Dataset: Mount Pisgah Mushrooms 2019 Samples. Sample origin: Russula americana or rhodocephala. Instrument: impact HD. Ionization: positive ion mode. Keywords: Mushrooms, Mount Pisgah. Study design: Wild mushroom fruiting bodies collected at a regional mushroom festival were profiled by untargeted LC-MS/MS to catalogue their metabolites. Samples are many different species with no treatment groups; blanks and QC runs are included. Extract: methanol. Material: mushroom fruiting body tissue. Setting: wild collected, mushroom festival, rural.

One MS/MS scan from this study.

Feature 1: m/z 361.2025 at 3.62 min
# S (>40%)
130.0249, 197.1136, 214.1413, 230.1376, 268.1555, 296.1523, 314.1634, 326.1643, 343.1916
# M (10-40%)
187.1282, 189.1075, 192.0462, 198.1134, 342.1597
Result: Neutral losses: H2O to 343.1916, H2O + NH3 to 326.1643.
